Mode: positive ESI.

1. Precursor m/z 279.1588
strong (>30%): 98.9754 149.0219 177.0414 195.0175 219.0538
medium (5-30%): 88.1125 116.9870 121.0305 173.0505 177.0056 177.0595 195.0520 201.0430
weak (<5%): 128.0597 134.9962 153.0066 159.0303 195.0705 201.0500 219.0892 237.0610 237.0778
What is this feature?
Ion formula C16H23O4+; adduct and structure open. tR 5.3 min.

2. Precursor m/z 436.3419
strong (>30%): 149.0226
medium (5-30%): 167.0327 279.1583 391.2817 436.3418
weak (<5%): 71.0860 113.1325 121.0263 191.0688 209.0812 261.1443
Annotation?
Ion C26H46NO4+, likely [M+NH4]+ of C26H42O4; structure open. A better scan would help confirm this. Estimated probability 0.88. tR 5.3 min.

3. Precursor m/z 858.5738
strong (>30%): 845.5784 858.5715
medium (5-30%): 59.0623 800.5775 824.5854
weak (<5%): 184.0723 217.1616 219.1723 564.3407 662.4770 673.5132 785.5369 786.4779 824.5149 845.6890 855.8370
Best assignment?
Tentative composition C50H76N5O7+. Another ion of the same compound would help confirm this. tR 5.4 min.

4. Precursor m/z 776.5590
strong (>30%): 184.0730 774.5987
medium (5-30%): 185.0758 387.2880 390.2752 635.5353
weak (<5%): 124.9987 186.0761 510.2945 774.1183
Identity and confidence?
Ion formula C45H79NO7P+; adduct and structure open. A better scan would help confirm this. tR 7.1 min.

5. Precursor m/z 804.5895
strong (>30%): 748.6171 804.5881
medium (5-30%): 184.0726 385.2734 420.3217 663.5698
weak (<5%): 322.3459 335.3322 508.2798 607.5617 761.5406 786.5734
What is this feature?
Neutral losses: C2H8NO4P to 663.5698. Fragment formulas: 420.3217 C22H47NO4P+, 184.0726 C5H15NO4P+. Ion formula C47H83NO7P+; adduct and structure open. Estimated probability 0.95. tR 7.8 min.

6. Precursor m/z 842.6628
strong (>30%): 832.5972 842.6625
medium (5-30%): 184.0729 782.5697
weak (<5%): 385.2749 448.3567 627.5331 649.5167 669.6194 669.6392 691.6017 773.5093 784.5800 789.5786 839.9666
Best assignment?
Peaks explained: 649.5167 C36H74O7P+, 184.0729 C5H15NO4P+. Tentative composition C48H93NO8P+. tR 8.3 min.

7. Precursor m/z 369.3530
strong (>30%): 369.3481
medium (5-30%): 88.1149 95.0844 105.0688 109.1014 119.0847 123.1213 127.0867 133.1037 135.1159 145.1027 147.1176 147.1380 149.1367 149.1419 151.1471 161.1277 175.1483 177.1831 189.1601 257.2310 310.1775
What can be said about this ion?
Fragments with one fitting formula: 147.1176 C11H15+, 135.1159 C10H15+, 109.1014 C8H13+. tR 8.4 min.

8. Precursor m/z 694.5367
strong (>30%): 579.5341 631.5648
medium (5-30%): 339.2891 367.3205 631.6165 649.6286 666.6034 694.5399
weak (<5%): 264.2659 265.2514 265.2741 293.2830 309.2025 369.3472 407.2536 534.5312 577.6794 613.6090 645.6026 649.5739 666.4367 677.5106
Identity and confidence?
Likely inorganic or metal-containing ion. Estimated probability 0.80. tR 8.6 min.

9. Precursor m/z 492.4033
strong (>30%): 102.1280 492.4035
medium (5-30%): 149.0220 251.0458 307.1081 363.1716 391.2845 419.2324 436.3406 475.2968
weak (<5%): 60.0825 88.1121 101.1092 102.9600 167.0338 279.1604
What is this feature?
Neutral losses: C4H8 to 436.3406. Peaks explained: 436.3406 C26H46NO4+, 391.2845 C24H39O4+, 102.1280 C6H16N+. Tentative composition C30H54NO4+. Estimated probability 0.79. tR 8.7 min.

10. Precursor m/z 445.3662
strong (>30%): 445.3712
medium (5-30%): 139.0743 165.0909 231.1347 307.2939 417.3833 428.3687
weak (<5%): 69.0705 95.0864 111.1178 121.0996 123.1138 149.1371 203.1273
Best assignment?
Fragments with one fitting formula: 95.0864 C7H11+, 69.0705 C5H9+. tR 8.7 min.

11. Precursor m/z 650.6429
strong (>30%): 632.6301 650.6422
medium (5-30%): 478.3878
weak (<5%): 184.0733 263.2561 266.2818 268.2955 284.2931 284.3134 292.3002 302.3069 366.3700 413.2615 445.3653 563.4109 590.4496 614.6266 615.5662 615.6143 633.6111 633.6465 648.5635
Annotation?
Ion C42H84NO3+, likely [M+H]+ of C42H83NO3; structure open. A better scan would help confirm this. Estimated probability 0.92. tR 8.7 min.

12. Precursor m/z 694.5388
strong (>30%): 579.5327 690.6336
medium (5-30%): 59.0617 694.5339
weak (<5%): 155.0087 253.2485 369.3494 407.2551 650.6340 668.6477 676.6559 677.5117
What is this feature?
Ion formula C37H77NO8P+; adduct and structure open. A better scan would help confirm this. tR 8.8 min.

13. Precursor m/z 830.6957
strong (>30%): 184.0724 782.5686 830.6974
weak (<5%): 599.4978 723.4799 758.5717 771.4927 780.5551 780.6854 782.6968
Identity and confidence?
Tentative composition C48H97NO7P+. tR 9.1 min.

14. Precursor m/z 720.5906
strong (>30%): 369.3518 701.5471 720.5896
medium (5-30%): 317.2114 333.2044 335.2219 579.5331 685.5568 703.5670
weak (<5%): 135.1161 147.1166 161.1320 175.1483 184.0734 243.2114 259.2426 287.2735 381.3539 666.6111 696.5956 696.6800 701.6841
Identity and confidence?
Assigned ions: 579.5331 C37H71O4+, 369.3518 C27H45+. Tentatively CCCCCC(O)C=CC1C(=O)C=CC1CC=CCCCC(=O)OC1CCC2(C)C(=CCC3C2CCC2(C)C(C(C)CCCC(C)C)CCC32)C1 (C47H74O4, [M+NH4]+). Likely class: Steroids and steroid derivatives. Estimated probability 0.67. tR 9.1 min.
Structure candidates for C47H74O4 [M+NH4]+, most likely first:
0.67 CCCCCC(O)C=CC1C(=O)C=CC1CC=CCCCC(=O)OC1CCC2(C)C(=CCC3C2CCC2(C)C(C(C)CCCC(C)C)CCC32)C1
0.33 something else

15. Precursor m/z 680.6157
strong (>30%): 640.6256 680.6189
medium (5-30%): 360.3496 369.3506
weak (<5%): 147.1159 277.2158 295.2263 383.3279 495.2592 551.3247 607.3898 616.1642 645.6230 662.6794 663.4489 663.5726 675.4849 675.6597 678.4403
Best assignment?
Tentative composition C42H82NO5+. A better scan would help confirm this. Estimated probability 0.76. tR 9.4 min.

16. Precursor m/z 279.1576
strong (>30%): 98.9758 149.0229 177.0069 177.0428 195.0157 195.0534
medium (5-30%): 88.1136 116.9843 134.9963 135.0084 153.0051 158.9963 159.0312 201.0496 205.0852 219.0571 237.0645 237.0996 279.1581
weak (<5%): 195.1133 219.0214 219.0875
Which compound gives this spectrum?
Main product ions: 205.0852 C12H13O3+, 149.0229 C8H5O3+. Ion C16H23O4+, likely [M+H]+ of C16H22O4; structure open. Some main peaks are unassigned, so the spectrum may be mixed. tR 9.6 min.

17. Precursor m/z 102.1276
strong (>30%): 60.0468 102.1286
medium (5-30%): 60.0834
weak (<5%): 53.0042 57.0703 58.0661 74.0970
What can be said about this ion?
Tentative composition C6H16N+. tR 9.7 min.

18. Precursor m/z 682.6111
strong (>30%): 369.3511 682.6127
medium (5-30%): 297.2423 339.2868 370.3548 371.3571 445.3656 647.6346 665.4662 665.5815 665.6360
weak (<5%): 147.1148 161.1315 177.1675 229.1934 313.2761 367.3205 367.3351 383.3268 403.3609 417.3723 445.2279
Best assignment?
Probably CE 18:2;O, C45H76O3, as [M+NH4]+. Estimated probability 0.73. tR 9.7 min.

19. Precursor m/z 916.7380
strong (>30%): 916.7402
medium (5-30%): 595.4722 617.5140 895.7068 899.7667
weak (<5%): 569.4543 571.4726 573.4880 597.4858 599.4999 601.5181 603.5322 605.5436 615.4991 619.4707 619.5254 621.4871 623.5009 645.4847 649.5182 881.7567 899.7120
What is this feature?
Neutral losses: NH3 to 899.7120. Fragments: 899.7120 C59H95O6+, 617.5140 C39H69O5+, 603.5322 C39H71O4+, 595.4722 C39H63O4+. Ion formula C59H98NO6+; adduct and structure open. Likely class: Glycerolipids. Estimated probability 0.96. tR 9.8 min.

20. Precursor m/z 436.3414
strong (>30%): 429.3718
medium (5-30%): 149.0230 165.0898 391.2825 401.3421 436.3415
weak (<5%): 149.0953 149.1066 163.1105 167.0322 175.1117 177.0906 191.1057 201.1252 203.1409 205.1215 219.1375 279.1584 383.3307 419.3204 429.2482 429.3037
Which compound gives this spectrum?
Neutral losses: C2H7N to 391.2825. Ion formula C26H46NO4+; adduct and structure open. A better scan would help confirm this. Some main peaks are unassigned, so the spectrum may be mixed. tR 9.8 min.

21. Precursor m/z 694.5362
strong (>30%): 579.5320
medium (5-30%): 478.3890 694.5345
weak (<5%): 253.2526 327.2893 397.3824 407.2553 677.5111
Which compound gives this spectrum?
Ion formula C37H77NO8P+; adduct and structure open. tR 11.6 min.

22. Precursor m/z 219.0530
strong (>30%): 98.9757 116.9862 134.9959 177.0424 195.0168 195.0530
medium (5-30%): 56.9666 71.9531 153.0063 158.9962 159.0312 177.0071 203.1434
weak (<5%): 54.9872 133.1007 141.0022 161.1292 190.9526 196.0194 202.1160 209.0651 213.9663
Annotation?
Neutral losses: C2H2O to 177.0424, C3H6 to 177.0071. tR 18.1 min.

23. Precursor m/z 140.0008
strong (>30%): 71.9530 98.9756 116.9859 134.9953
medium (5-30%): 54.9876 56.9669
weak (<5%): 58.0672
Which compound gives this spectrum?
Likely inorganic or metal-containing ion. Estimated probability 0.80. tR 18.2 min.

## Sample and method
Sample origin: Mus musculus
Material: plasma
Time: 10 months
Treatment: maternal Western diet plus BPA
Title: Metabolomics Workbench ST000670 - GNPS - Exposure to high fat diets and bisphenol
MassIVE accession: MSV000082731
